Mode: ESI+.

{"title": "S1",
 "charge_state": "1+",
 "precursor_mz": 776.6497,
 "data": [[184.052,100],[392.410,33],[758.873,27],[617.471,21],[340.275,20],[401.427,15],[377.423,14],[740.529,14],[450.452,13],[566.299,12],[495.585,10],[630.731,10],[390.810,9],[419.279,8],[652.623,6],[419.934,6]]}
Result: Likely the lipid PC O-36:0 (C44H90NO7P, [M+H]+). Retention 61.9 min.

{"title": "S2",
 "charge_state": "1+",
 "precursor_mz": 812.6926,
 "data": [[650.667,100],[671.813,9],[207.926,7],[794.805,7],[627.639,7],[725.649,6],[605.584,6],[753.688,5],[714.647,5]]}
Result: The ion is C48H94NO8+. This scan alone may not settle the call. Retention 62.0 min.

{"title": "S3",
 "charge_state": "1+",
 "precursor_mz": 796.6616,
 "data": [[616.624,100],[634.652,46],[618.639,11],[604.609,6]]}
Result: The ion is C47H90NO8+. This scan alone may not settle the call. Retention 62.0 min.

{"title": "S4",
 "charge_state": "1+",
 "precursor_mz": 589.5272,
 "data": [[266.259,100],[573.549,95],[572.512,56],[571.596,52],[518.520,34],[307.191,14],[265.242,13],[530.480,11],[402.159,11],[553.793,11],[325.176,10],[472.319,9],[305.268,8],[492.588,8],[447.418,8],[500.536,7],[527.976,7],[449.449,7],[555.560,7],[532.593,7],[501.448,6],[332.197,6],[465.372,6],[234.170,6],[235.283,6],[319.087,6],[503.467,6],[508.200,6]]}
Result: Best ion formula, uncertain: C37H69N2O3+. This ion alone may not settle the call. Retention 62.0 min.

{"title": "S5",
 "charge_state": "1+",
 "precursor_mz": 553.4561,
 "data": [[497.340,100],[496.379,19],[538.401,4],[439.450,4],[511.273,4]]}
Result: Best ion formula, uncertain: C35H62NaO3+. This ion alone may not settle the call. Retention 62.2 min.

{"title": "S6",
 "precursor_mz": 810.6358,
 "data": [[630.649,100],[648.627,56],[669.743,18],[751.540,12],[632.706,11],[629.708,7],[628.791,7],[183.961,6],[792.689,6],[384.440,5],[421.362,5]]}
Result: Best ion formula, uncertain: C47H89NO7P+. This scan alone may not settle the call. Retention 62.3 min.

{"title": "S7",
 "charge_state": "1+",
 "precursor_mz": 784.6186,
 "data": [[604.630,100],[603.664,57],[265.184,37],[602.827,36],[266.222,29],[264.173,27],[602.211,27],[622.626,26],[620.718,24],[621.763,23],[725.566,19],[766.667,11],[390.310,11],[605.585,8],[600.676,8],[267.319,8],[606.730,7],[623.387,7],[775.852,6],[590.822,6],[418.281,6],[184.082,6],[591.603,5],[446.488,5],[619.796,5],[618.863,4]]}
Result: Best ion formula, uncertain: C45H87NO7P+. Retention 62.4 min.

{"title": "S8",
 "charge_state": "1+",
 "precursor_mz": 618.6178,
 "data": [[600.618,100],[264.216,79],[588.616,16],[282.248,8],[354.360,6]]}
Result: Best ion formula, uncertain: C41H80NO2+. This scan alone may not settle the call. Some main peaks are unassigned, so the spectrum may be mixed. Retention 62.4 min.

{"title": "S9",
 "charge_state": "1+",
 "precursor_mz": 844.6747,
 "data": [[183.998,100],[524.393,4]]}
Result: Best ion formula, uncertain: C48H95NO8P+. Some main peaks are unassigned, so the spectrum may be mixed. Retention 62.4 min.

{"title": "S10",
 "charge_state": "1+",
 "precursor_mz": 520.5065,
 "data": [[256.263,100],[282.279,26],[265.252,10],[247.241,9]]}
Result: Tentatively N-hexadecanoyloctadec-9-enamide, CCCCCCCCC=CCCCCCCCC(=O)NC(=O)CCCCCCCCCCCCCCC or a related isomer (C34H65NO2, [M+H]+). Class: Fatty Acyls. Retention 62.5 min.
Candidates for C34H65NO2 [M+H]+, with the chance of each: N-hexadecanoyloctadec-9-enamide, CCCCCCCCC=CCCCCCCCC(=O)NC(=O)CCCCCCCCCCCCCCC (61%); not listed (39%)
Annotated peaks: 247.241 C18H31+; 256.263 C16H34NO+; 265.252 C18H33O+; 282.279 C18H36NO+

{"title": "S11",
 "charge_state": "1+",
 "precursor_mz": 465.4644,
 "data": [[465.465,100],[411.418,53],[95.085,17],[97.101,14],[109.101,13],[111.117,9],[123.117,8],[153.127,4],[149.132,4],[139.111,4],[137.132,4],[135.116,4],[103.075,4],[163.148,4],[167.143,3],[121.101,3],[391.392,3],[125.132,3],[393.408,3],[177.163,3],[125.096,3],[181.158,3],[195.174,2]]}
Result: Best ion formula, uncertain: C31H61O2+. This ion alone may not settle the call. Retention 62.6 min.
Annotated peaks: 95.085 C7H11+; 97.101 C7H13+; 103.075 C5H11O2+; 109.101 C8H13+; 111.117 C8H15+; 121.101 C9H13+; 123.117 C9H15+; 125.096 C8H13O+; 125.132 C9H17+; 135.116 C10H15+; 137.132 C10H17+; 139.111 C9H15O+; 149.132 C11H17+; 153.127 C10H17O+; 163.148 C12H19+; 167.143 C11H19O+; 177.163 C13H21+; 181.158 C12H21O+; 195.174 C13H23O+; 391.392 C27H51O+ (loss of C4H10O); 393.408 C27H53O+ (loss of C4H8O); 411.418 C27H55O2+ (loss of C4H6); 465.465 C31H61O2+ precursor

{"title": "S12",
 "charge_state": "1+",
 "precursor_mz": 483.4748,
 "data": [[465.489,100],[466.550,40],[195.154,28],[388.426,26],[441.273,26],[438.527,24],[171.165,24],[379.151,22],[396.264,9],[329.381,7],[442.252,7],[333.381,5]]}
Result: Best ion formula, uncertain: C31H63O3+. This scan alone may not settle the call. Retention 62.6 min.

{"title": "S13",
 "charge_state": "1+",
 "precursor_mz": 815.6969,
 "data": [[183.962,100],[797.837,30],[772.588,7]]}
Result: Best ion formula, uncertain: C47H96N2O6P+. Some main peaks are unassigned, so the spectrum may be mixed. Retention 62.6 min.

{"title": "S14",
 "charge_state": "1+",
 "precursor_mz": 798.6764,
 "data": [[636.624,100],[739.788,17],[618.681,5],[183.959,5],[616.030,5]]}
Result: The ion is C47H92NO8+. This scan alone may not settle the call. Retention 62.6 min.

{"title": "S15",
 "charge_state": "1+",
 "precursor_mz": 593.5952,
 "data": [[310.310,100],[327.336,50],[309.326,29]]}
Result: Likely CCCCCCCCCCCCCCCCCC(=O)NCCNC(=O)CCCCCCCCCCCCCCCCC or a close isomer (C38H76N2O2, [M+H]+). Retention 62.7 min.
Candidates for C38H76N2O2 [M+H]+, with the chance of each: CCCCCCCCCCCCCCCCCC(=O)NCCNC(=O)CCCCCCCCCCCCCCCCC (75%); not listed (25%)
Annotated peaks: 309.326 C20H41N2+; 310.310 C20H40NO+; 327.336 C20H43N2O+

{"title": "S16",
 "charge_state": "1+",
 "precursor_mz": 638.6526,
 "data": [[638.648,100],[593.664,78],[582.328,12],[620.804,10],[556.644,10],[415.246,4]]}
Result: Reads as inorganic or metal-containing ion. Retention 62.7 min.

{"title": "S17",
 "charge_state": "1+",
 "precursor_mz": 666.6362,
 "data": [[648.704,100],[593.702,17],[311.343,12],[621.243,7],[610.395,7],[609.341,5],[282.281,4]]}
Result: Best ion formula, uncertain: C42H84NO4+. Some main peaks are unassigned, so the spectrum may be mixed. Retention 62.8 min.

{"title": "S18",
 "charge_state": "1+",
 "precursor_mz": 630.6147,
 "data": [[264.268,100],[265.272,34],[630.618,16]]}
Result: Likely formula C42H81NO3 ([M+H-H2O]+, ion C42H80NO2+). Class: Sphingolipids. Retention 62.9 min.
Annotated peaks: 264.268 C18H34N+; 630.618 C42H80NO2+ precursor

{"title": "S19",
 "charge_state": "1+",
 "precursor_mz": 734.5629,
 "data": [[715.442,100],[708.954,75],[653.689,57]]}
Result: Best ion formula, uncertain: C40H81NO8P+. This scan alone may not settle the call. Retention 62.9 min.

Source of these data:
Species: Mus musculus
Acquired on: LTQ Orbitrap Velos
Study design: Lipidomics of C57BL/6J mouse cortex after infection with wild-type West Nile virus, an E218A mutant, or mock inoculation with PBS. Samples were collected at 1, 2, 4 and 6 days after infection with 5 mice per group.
Extract: MPLEx chloroform/methanol, lipid phase
Time: 4 days
Treatment: mock (PBS)
Method: LC-MS/MS lipidomics, positive mode, C18 150 mm
Material: brain cortex
Strain: C57BL/6J
Project: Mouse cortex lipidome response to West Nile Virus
Keywords: omics, lipidomics, WNV
MassIVE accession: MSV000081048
